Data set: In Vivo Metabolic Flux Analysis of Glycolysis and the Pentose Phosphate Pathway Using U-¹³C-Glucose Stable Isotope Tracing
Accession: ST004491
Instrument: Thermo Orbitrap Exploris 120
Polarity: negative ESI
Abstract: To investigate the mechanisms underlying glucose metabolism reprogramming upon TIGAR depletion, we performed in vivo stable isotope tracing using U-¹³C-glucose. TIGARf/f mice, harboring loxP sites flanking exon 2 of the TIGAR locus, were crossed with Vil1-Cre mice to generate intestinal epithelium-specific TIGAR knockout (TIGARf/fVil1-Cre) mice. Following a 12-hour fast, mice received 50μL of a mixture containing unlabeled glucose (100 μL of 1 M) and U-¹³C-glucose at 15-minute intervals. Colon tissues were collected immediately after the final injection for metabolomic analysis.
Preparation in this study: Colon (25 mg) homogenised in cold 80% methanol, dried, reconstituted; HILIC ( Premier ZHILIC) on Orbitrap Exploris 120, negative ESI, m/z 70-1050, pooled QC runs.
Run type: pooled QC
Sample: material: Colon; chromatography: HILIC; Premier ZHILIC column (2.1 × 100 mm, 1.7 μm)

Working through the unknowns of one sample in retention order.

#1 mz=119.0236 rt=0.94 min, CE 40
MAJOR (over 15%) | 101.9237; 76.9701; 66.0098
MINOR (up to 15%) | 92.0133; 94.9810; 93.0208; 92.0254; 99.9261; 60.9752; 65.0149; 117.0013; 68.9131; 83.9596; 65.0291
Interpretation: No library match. No confident formula. The spectrum may be mixed.

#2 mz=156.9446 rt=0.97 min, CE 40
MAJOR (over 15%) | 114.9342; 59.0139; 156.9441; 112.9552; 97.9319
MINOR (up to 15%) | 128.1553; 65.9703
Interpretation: Probably not a sample metabolite as such: nickel adduct ion, NiC5H2NNa-. The spectrum may be mixed.

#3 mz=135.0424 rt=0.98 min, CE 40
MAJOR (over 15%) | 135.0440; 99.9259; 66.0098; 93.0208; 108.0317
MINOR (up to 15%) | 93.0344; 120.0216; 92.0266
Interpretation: C4H3N6-; most likely C4H4N6 as [M-H]-. No structure assigned. The spectrum may be mixed.

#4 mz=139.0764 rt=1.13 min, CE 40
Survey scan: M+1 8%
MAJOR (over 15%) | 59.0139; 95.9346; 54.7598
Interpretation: Ion formula C8H11O2-; adduct and structure open. This ion alone may not settle the call.
Peaks:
- 59.0139 C2H3O2- loss of C6H8

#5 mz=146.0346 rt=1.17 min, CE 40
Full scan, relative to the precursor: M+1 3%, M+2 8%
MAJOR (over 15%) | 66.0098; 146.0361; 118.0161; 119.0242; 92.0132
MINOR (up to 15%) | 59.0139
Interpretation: Best ion formula, uncertain: C7H4N3O-.

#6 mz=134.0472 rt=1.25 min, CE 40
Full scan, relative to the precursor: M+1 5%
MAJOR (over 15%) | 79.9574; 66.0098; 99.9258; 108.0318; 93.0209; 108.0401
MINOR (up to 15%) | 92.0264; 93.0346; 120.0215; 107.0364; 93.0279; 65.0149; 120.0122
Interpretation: C5H4N5-; most likely C5H5N5 as [M-H]-. No structure assigned. Much of the strong signal is not assigned to this ion.

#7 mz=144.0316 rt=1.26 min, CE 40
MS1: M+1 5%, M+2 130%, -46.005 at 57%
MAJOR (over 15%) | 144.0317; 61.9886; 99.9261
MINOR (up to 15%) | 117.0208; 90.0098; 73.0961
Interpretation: Best ion formula, uncertain: C6H2N5-.

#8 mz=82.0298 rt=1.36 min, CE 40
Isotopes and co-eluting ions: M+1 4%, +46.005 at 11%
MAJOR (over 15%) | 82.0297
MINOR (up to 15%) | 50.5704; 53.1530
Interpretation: Best ion formula, uncertain: C4H4NO-. This ion alone may not settle the call.

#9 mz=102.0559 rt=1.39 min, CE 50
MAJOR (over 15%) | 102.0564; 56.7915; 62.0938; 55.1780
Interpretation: Best ion formula, uncertain: C4H8NO2-. A better scan would help confirm this. The spectrum may be mixed.

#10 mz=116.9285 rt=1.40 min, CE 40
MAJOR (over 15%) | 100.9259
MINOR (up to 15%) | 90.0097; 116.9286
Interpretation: Reads as inorganic or metal-containing ion.

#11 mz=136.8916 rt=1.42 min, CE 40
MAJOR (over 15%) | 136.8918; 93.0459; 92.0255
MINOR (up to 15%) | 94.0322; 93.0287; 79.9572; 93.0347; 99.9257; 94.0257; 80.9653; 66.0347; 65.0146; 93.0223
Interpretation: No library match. No confident formula. The spectrum may be mixed.

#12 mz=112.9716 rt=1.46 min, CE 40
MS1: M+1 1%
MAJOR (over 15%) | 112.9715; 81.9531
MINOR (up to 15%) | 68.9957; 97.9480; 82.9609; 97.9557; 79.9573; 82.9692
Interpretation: Reads as inorganic or metal-containing ion.

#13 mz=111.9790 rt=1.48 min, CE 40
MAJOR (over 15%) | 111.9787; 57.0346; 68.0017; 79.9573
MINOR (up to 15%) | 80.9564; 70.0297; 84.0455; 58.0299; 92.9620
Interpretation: Best ion formula, uncertain: CH3O4S-. What was isolated is the M+1 isotope of that ion. The spectrum may be mixed.

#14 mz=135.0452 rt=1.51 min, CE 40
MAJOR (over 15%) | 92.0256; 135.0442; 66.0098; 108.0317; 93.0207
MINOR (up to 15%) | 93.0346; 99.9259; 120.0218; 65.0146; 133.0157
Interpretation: C8H7O2-; most likely C8H8O2 as [M-H]-. No structure assigned. The spectrum may be mixed.

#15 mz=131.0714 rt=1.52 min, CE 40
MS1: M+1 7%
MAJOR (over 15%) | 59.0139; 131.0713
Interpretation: Ion formula C6H11O3-; adduct and structure open. A better scan would help confirm this.
Peaks:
- 59.0139 C2H3O2- loss of C4H8O
- 131.0713 precursor

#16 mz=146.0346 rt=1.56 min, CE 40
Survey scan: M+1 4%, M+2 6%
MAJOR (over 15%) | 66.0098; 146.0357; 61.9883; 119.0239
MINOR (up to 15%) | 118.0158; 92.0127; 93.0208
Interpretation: Best ion formula, uncertain: C7H4N3O-.
